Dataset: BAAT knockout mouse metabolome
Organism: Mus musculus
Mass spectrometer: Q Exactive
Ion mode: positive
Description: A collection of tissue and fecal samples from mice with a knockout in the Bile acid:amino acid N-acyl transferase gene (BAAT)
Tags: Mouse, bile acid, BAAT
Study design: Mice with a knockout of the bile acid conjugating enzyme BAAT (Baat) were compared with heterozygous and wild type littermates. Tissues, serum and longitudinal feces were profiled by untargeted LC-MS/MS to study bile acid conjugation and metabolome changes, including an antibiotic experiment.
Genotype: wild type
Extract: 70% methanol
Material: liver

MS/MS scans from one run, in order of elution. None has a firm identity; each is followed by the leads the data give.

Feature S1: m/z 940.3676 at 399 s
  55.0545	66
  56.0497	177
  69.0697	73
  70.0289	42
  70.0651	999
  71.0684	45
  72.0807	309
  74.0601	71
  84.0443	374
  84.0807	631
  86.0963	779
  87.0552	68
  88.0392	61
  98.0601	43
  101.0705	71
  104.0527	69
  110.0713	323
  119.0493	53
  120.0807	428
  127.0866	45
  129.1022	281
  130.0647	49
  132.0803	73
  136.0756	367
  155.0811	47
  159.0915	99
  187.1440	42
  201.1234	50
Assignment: Fragments with one fitting formula: 159.0915 C10H11N2+, 132.0803 C9H10N+, 110.0713 C5H8N3+, 101.0705 C4H9N2O+, 88.0392 C3H6NO2+, 87.0552 C3H7N2O+, 86.0963 C5H12N+, 84.0807 C5H10N+, 84.0443 C4H6NO+, 74.0601 C3H8NO+, 72.0807 C4H10N+, 70.0651 C4H8N+, 69.0697 C5H9+, 56.0497 C3H6N+, 55.0545 C4H7+. Possible markers: 110.0713 (histidine immonium), 86.0963 (leucine or isoleucine immonium), 84.0807 (lysine or pipecolate immonium). Formula: undetermined. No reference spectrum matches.

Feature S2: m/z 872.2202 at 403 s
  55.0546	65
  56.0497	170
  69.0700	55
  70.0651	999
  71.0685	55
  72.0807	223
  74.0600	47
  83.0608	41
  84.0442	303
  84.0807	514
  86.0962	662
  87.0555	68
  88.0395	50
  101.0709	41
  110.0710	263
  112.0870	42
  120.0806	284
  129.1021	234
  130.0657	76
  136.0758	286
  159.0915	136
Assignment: Fragments with one fitting formula: 159.0915 C10H11N2+, 110.0710 C5H8N3+, 88.0395 C3H6NO2+, 87.0555 C3H7N2O+, 86.0962 C5H12N+, 84.0807 C5H10N+, 84.0442 C4H6NO+, 72.0807 C4H10N+, 70.0651 C4H8N+, 69.0700 C5H9+, 56.0497 C3H6N+, 55.0546 C4H7+. Possible markers: 110.0710 (histidine immonium), 86.0962 (leucine or isoleucine immonium), 84.0807 (lysine or pipecolate immonium). Formula: undetermined. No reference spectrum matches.

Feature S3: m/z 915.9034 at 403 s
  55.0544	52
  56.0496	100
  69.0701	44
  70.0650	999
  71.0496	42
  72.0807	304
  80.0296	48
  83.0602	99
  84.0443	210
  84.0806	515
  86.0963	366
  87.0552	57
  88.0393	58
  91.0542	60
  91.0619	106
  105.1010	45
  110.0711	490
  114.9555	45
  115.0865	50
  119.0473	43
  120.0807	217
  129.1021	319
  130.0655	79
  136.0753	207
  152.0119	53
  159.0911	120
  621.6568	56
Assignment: Fragments with one fitting formula: 159.0911 C10H11N2+, 130.0655 C9H8N+, 110.0711 C5H8N3+, 91.0542 C7H7+, 88.0393 C3H6NO2+, 87.0552 C3H7N2O+, 86.0963 C5H12N+, 84.0806 C5H10N+, 84.0443 C4H6NO+, 83.0602 C4H7N2+, 72.0807 C4H10N+, 70.0650 C4H8N+, 56.0496 C3H6N+, 55.0544 C4H7+. Possible markers: 110.0711 (histidine immonium), 86.0963 (leucine or isoleucine immonium), 84.0806 (lysine or pipecolate immonium). Formula: undetermined. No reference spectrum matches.

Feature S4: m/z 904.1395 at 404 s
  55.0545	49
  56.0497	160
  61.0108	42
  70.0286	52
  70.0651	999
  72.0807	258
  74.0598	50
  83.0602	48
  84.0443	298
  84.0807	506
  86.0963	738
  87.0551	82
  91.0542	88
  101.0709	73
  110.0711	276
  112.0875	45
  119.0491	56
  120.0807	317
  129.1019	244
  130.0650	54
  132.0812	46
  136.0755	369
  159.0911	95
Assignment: Fragments with one fitting formula: 159.0911 C10H11N2+, 130.0650 C9H8N+, 110.0711 C5H8N3+, 101.0709 C4H9N2O+, 91.0542 C7H7+, 87.0551 C3H7N2O+, 86.0963 C5H12N+, 84.0807 C5H10N+, 84.0443 C4H6NO+, 72.0807 C4H10N+, 70.0651 C4H8N+, 70.0286 C3H4NO+, 56.0497 C3H6N+. Possible markers: 110.0711 (histidine immonium), 86.0963 (leucine or isoleucine immonium), 84.0807 (lysine or pipecolate immonium). Formula: undetermined. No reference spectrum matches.

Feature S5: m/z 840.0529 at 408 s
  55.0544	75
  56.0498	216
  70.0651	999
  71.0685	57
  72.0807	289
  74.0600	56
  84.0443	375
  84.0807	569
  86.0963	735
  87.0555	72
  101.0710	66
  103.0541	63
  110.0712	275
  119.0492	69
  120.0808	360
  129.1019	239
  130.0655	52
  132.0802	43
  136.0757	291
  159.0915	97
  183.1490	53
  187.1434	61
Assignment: Fragments with one fitting formula: 159.0915 C10H11N2+, 130.0655 C9H8N+, 110.0712 C5H8N3+, 103.0541 C8H7+, 101.0710 C4H9N2O+, 87.0555 C3H7N2O+, 86.0963 C5H12N+, 84.0807 C5H10N+, 84.0443 C4H6NO+, 74.0600 C3H8NO+, 72.0807 C4H10N+, 70.0651 C4H8N+, 56.0498 C3H6N+, 55.0544 C4H7+. Possible markers: 110.0712 (histidine immonium), 86.0963 (leucine or isoleucine immonium), 84.0807 (lysine or pipecolate immonium). Formula: undetermined. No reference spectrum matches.

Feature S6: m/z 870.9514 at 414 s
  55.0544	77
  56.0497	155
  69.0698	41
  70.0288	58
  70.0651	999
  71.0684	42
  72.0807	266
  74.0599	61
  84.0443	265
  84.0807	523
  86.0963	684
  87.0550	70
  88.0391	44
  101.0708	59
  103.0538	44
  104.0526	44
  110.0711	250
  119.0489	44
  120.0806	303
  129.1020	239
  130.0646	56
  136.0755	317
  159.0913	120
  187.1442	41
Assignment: Fragments with one fitting formula: 159.0913 C10H11N2+, 130.0646 C9H8N+, 110.0711 C5H8N3+, 101.0708 C4H9N2O+, 87.0550 C3H7N2O+, 86.0963 C5H12N+, 84.0807 C5H10N+, 84.0443 C4H6NO+, 74.0599 C3H8NO+, 72.0807 C4H10N+, 70.0651 C4H8N+, 70.0288 C3H4NO+, 56.0497 C3H6N+, 55.0544 C4H7+. Possible markers: 110.0711 (histidine immonium), 86.0963 (leucine or isoleucine immonium), 84.0807 (lysine or pipecolate immonium). Formula: undetermined. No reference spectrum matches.

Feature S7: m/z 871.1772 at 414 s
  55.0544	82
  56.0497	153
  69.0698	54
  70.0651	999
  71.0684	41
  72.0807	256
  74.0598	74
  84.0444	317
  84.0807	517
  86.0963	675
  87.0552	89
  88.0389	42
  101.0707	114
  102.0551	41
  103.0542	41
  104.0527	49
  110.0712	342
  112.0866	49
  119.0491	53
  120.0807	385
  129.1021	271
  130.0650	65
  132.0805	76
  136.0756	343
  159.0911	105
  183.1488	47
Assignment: Fragments with one fitting formula: 159.0911 C10H11N2+, 132.0805 C9H10N+, 130.0650 C9H8N+, 110.0712 C5H8N3+, 101.0707 C4H9N2O+, 87.0552 C3H7N2O+, 86.0963 C5H12N+, 84.0807 C5H10N+, 84.0444 C4H6NO+, 74.0598 C3H8NO+, 72.0807 C4H10N+, 70.0651 C4H8N+, 69.0698 C5H9+, 56.0497 C3H6N+, 55.0544 C4H7+. Possible markers: 110.0712 (histidine immonium), 86.0963 (leucine or isoleucine immonium), 84.0807 (lysine or pipecolate immonium). Formula: undetermined. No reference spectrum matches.

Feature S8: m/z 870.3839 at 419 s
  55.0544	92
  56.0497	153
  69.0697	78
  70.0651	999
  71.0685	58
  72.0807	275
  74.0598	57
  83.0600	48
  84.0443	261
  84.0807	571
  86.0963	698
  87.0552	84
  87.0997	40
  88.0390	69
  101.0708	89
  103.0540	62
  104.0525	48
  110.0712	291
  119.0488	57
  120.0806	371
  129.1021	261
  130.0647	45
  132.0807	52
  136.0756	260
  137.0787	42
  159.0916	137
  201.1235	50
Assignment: Fragments with one fitting formula: 159.0916 C10H11N2+, 132.0807 C9H10N+, 110.0712 C5H8N3+, 103.0540 C8H7+, 101.0708 C4H9N2O+, 88.0390 C3H6NO2+, 87.0552 C3H7N2O+, 86.0963 C5H12N+, 84.0807 C5H10N+, 84.0443 C4H6NO+, 74.0598 C3H8NO+, 72.0807 C4H10N+, 70.0651 C4H8N+, 69.0697 C5H9+, 56.0497 C3H6N+, 55.0544 C4H7+. Possible markers: 110.0712 (histidine immonium), 86.0963 (leucine or isoleucine immonium), 84.0807 (lysine or pipecolate immonium). Formula: undetermined. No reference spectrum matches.

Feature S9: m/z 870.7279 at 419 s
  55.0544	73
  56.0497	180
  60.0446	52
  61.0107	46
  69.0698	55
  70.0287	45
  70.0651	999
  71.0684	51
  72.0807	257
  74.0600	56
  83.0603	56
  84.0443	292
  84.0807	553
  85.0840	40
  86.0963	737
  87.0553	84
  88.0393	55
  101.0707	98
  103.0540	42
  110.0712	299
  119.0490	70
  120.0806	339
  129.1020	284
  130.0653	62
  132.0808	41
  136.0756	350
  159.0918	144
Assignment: Fragments with one fitting formula: 159.0918 C10H11N2+, 130.0653 C9H8N+, 110.0712 C5H8N3+, 101.0707 C4H9N2O+, 88.0393 C3H6NO2+, 87.0553 C3H7N2O+, 86.0963 C5H12N+, 84.0807 C5H10N+, 84.0443 C4H6NO+, 83.0603 C4H7N2+, 74.0600 C3H8NO+, 72.0807 C4H10N+, 70.0651 C4H8N+, 69.0698 C5H9+, 60.0446 C2H6NO+, 56.0497 C3H6N+, 55.0544 C4H7+. Possible markers: 110.0712 (histidine immonium), 86.0963 (leucine or isoleucine immonium), 84.0807 (lysine or pipecolate immonium). Formula: undetermined. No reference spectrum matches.

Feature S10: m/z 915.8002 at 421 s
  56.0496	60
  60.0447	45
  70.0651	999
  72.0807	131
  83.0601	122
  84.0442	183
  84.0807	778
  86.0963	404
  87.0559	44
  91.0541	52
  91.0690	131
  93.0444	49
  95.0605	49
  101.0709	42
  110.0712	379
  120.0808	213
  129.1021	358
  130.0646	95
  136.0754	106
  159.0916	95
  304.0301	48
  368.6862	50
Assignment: Fragments with one fitting formula: 159.0916 C10H11N2+, 130.0646 C9H8N+, 110.0712 C5H8N3+, 91.0541 C7H7+, 86.0963 C5H12N+, 84.0807 C5H10N+, 84.0442 C4H6NO+, 83.0601 C4H7N2+, 72.0807 C4H10N+, 70.0651 C4H8N+, 56.0496 C3H6N+. Possible markers: 110.0712 (histidine immonium), 86.0963 (leucine or isoleucine immonium), 84.0807 (lysine or pipecolate immonium). Formula: undetermined. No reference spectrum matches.

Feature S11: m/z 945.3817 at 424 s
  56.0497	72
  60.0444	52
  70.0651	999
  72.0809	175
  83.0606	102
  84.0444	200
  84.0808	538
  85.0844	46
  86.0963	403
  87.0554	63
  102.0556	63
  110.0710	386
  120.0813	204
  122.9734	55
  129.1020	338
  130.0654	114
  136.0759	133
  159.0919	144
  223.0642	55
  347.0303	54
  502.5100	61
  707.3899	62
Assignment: Fragments with one fitting formula: 159.0919 C10H11N2+, 130.0654 C9H8N+, 110.0710 C5H8N3+, 87.0554 C3H7N2O+, 86.0963 C5H12N+, 84.0808 C5H10N+, 84.0444 C4H6NO+, 83.0606 C4H7N2+, 72.0809 C4H10N+, 70.0651 C4H8N+, 60.0444 C2H6NO+, 56.0497 C3H6N+. Possible markers: 110.0710 (histidine immonium), 86.0963 (leucine or isoleucine immonium), 84.0808 (lysine or pipecolate immonium). Formula: undetermined. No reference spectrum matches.

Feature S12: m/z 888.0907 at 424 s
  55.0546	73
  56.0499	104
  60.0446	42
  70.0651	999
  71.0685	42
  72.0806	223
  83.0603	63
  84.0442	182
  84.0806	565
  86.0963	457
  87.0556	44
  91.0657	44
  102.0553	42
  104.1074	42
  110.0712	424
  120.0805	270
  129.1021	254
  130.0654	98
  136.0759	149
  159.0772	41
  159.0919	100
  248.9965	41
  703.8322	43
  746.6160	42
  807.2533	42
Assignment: Fragments with one fitting formula: 159.0919 C10H11N2+, 130.0654 C9H8N+, 110.0712 C5H8N3+, 86.0963 C5H12N+, 84.0806 C5H10N+, 84.0442 C4H6NO+, 83.0603 C4H7N2+, 72.0806 C4H10N+, 70.0651 C4H8N+, 56.0499 C3H6N+, 55.0546 C4H7+. Possible markers: 110.0712 (histidine immonium), 86.0963 (leucine or isoleucine immonium), 84.0806 (lysine or pipecolate immonium). Formula: undetermined. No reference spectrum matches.

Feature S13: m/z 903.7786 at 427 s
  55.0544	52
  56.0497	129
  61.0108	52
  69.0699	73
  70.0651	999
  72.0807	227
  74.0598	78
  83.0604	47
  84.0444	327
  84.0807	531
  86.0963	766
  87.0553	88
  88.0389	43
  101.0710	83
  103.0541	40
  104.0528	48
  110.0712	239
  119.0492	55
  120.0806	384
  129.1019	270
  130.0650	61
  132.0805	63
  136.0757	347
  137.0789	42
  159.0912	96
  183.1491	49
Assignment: Fragments with one fitting formula: 159.0912 C10H11N2+, 132.0805 C9H10N+, 130.0650 C9H8N+, 110.0712 C5H8N3+, 101.0710 C4H9N2O+, 87.0553 C3H7N2O+, 86.0963 C5H12N+, 84.0807 C5H10N+, 84.0444 C4H6NO+, 74.0598 C3H8NO+, 72.0807 C4H10N+, 70.0651 C4H8N+, 69.0699 C5H9+, 56.0497 C3H6N+, 55.0544 C4H7+. Possible markers: 110.0712 (histidine immonium), 86.0963 (leucine or isoleucine immonium), 84.0807 (lysine or pipecolate immonium). Formula: undetermined. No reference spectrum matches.

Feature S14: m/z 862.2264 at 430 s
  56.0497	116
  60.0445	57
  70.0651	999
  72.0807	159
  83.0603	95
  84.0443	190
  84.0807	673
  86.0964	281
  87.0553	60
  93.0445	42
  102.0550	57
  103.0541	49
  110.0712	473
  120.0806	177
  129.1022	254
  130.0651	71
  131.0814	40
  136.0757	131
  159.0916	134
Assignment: Fragments with one fitting formula: 159.0916 C10H11N2+, 130.0651 C9H8N+, 110.0712 C5H8N3+, 102.0550 C4H8NO2+, 87.0553 C3H7N2O+, 86.0964 C5H12N+, 84.0807 C5H10N+, 84.0443 C4H6NO+, 83.0603 C4H7N2+, 72.0807 C4H10N+, 70.0651 C4H8N+, 60.0445 C2H6NO+, 56.0497 C3H6N+. Possible markers: 110.0712 (histidine immonium), 86.0964 (leucine or isoleucine immonium), 84.0807 (lysine or pipecolate immonium). Formula: undetermined. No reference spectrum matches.

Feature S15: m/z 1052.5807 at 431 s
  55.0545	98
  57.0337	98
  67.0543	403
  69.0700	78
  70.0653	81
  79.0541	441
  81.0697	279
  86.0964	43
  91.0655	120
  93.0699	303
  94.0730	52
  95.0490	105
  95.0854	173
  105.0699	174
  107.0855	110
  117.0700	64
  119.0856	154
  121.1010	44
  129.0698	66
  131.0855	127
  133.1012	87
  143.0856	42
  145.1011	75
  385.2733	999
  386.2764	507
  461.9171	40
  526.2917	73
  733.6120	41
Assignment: Best ion formula, uncertain: C54H89N2O14P2+. What was isolated is the M+1 isotope of that ion.

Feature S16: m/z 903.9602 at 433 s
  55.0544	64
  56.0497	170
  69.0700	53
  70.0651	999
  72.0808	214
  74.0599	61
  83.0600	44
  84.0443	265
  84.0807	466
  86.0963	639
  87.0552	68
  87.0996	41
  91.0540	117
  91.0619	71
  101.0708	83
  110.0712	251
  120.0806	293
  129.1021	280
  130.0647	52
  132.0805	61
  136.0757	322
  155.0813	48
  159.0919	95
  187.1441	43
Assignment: Fragments with one fitting formula: 159.0919 C10H11N2+, 132.0805 C9H10N+, 130.0647 C9H8N+, 110.0712 C5H8N3+, 101.0708 C4H9N2O+, 91.0540 C7H7+, 87.0552 C3H7N2O+, 86.0963 C5H12N+, 84.0807 C5H10N+, 84.0443 C4H6NO+, 74.0599 C3H8NO+, 72.0808 C4H10N+, 70.0651 C4H8N+, 69.0700 C5H9+, 56.0497 C3H6N+, 55.0544 C4H7+. Possible markers: 110.0712 (histidine immonium), 86.0963 (leucine or isoleucine immonium), 84.0807 (lysine or pipecolate immonium). Formula: undetermined. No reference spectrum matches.

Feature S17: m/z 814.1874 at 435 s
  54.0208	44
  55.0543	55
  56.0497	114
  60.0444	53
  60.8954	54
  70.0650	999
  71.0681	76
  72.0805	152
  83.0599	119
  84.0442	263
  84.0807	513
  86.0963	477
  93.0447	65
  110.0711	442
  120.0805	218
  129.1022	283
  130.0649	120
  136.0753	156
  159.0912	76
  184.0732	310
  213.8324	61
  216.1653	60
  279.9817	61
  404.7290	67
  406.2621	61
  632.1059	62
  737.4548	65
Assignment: Fragments with one fitting formula: 159.0912 C10H11N2+, 130.0649 C9H8N+, 110.0711 C5H8N3+, 93.0447 C5H5N2+, 86.0963 C5H12N+, 84.0807 C5H10N+, 84.0442 C4H6NO+, 83.0599 C4H7N2+, 72.0805 C4H10N+, 70.0650 C4H8N+, 60.0444 C2H6NO+, 56.0497 C3H6N+, 55.0543 C4H7+. Possible markers: 110.0711 (histidine immonium), 84.0807 (lysine or pipecolate immonium), 84.0442 (glutamate or glutamine fragment). Formula: undetermined. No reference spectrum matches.

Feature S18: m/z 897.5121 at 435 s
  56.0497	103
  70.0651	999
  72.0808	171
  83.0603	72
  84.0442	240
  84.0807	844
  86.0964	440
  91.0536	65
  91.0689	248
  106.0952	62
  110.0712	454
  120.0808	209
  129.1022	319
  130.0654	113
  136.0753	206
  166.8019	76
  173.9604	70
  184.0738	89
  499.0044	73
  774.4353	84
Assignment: Fragments with one fitting formula: 130.0654 C9H8N+, 110.0712 C5H8N3+, 91.0536 C7H7+, 86.0964 C5H12N+, 84.0807 C5H10N+, 84.0442 C4H6NO+, 83.0603 C4H7N2+, 72.0808 C4H10N+, 70.0651 C4H8N+, 56.0497 C3H6N+. Possible markers: 110.0712 (histidine immonium), 84.0807 (lysine or pipecolate immonium), 84.0442 (glutamate or glutamine fragment). Formula: undetermined. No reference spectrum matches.

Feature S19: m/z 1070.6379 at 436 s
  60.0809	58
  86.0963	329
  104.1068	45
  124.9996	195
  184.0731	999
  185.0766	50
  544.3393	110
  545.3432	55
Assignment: Fragments with one fitting formula: 86.0963 C5H12N+, 60.0809 C3H10N+. Formula: undetermined. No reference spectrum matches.
